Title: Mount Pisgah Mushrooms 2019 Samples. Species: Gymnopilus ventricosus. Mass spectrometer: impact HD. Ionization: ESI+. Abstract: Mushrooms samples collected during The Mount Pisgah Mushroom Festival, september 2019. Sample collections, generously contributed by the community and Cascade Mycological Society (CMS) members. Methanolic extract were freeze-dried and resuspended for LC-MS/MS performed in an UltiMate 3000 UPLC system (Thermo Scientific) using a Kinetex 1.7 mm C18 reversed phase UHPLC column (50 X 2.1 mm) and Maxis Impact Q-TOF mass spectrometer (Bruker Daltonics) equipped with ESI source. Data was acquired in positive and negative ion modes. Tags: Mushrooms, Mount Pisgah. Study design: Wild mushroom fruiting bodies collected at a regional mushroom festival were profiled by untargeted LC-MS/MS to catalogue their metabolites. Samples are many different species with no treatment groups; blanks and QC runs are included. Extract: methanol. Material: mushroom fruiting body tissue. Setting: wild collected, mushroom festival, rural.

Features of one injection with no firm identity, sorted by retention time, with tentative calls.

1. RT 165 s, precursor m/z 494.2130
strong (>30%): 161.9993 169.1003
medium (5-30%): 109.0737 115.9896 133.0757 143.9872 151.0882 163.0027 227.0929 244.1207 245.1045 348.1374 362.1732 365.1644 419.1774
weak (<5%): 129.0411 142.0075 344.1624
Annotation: By mass alone: 169.1003 C13H13+, 133.0757 C8H9N2+.

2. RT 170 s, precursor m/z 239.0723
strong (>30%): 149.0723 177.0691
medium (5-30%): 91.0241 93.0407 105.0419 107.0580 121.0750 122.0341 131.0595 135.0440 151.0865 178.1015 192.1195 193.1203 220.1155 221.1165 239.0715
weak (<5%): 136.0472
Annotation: Not annotated.

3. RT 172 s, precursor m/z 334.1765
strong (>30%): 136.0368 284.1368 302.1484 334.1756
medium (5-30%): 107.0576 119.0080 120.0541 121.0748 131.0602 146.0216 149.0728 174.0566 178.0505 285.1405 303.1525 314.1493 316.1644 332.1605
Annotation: Losses from the precursor: H2O to 316.1644, CH4O to 302.1484. By mass alone: 131.0602 C8H7N2+.

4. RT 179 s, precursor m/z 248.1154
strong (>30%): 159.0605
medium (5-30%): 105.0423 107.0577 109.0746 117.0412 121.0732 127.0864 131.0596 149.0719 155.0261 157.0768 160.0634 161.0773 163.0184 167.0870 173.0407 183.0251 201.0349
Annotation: By mass alone: 131.0596 C8H7N2+.

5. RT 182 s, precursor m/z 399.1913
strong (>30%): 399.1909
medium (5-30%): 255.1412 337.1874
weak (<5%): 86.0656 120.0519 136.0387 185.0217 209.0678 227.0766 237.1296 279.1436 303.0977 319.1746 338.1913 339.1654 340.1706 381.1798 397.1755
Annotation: Ion formula probably C22H27N2O5+.

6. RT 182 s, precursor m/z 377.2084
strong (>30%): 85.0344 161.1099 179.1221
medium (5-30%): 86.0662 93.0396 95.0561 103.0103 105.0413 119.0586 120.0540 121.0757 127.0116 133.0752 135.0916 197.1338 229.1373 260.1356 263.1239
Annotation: By mass alone: 135.0916 C8H11N2+, 133.0752 C8H9N2+, 121.0757 C7H9N2+.

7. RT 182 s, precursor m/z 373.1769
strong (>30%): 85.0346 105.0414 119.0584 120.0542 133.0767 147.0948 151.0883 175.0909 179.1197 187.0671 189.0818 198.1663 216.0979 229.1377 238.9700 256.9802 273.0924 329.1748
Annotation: Ion formula probably C20H25N2O5+. Much of the strong signal is not assigned to this ion.

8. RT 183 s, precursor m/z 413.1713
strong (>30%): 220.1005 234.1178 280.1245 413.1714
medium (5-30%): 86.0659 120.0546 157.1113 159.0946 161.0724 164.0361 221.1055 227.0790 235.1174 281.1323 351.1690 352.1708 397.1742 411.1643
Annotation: Ion formula probably C22H25N2O6+. This scan alone may not settle the call. Much of the strong signal is not assigned to this ion.

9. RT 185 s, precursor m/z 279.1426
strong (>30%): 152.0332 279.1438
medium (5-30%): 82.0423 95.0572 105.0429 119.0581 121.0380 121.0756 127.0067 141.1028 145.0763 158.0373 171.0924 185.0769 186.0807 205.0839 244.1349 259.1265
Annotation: By mass alone: 141.1028 C7H13N2O+, 121.0756 C7H9N2+.

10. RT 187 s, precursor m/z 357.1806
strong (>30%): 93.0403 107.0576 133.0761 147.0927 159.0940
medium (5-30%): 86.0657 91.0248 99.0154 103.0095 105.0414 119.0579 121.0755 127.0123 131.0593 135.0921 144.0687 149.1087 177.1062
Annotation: By mass alone: 135.0921 C8H11N2+, 133.0761 C8H9N2+, 121.0755 C7H9N2+.

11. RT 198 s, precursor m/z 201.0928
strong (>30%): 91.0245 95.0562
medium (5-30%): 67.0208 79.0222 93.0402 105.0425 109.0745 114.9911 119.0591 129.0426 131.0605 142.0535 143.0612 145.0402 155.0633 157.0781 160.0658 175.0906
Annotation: No confident match or formula.

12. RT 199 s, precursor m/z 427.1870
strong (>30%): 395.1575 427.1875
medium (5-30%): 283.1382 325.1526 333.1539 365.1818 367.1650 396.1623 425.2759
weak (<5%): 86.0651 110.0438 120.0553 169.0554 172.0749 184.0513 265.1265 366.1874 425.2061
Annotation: Losses from the precursor: C2H4O2 to 367.1650. By mass alone: 120.0553 C6H6N3+.

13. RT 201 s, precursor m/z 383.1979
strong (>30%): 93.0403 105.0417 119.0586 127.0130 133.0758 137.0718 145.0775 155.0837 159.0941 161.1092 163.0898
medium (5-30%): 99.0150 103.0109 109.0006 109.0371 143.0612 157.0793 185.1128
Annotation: Ion C22H27N2O4+, likely [M+H]+ of C22H26N2O4; structure open. Much of the strong signal is not assigned to this ion.

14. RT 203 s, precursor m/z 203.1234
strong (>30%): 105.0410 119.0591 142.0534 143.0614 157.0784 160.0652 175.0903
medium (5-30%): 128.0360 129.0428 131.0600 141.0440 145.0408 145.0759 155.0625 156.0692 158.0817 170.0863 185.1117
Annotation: Losses from the precursor: H2O to 185.1117.

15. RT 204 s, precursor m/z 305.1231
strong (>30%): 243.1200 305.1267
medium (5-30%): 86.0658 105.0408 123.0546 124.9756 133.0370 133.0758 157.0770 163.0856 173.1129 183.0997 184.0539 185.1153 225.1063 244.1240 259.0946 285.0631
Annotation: By mass alone: 133.0758 C8H9N2+.

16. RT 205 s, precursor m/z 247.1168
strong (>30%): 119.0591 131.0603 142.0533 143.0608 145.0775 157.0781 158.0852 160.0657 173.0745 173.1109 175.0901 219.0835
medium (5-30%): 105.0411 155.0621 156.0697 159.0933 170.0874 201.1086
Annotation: Unknown.

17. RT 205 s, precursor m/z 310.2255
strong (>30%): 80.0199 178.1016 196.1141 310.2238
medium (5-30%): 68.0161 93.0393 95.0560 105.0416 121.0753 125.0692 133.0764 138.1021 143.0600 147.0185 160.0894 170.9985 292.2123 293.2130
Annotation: By mass alone: 143.0600 C9H7N2+, 138.1021 C7H12N3+, 133.0764 C8H9N2+, 121.0753 C7H9N2+.

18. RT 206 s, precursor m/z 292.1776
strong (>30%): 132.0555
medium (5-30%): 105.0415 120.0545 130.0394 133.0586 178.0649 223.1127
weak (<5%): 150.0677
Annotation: By mass alone: 132.0555 C7H6N3+, 130.0394 C7H4N3+. Tentative formulas, best first: C14H22N5O2+, score 0.18.

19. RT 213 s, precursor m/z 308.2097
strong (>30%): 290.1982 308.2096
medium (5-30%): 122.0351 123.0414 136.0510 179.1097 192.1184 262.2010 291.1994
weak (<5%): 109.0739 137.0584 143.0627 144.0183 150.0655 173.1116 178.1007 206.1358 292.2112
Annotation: Losses from the precursor: H2O to 290.1982.

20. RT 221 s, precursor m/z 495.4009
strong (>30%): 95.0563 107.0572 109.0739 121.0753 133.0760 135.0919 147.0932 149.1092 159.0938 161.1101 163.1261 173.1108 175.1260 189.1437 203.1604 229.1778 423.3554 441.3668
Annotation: Losses from the precursor: 3 H2O to 441.3668. By mass alone: 135.0919 C8H11N2+, 133.0760 C8H9N2+, 121.0753 C7H9N2+.

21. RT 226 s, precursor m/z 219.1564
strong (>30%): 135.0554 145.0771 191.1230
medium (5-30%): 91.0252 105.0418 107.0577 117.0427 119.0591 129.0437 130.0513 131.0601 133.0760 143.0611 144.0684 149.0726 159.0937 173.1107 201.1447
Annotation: Losses from the precursor: H2O to 201.1447.

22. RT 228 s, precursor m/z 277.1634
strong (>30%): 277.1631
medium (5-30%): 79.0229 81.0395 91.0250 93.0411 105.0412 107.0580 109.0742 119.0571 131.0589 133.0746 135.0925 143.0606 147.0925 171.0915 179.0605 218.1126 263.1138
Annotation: No confident match or formula.

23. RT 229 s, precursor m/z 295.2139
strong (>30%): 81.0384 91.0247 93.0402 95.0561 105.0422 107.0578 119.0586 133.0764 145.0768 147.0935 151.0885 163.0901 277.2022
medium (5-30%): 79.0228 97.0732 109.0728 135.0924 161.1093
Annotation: Losses from the precursor: H2O to 277.2022. By mass alone: 133.0764 C8H9N2+.

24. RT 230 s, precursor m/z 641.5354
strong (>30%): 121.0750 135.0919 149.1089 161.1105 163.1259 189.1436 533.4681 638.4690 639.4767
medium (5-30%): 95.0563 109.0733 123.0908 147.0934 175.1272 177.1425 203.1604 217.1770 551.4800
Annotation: By mass alone: 135.0919 C8H11N2+, 123.0908 C7H11N2+.

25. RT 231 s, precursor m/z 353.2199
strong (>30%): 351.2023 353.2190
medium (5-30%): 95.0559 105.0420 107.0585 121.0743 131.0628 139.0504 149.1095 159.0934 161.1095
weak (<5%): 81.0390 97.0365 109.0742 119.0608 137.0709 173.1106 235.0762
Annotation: Ion formula probably C20H30N2NaO2+. This scan alone may not settle the call.
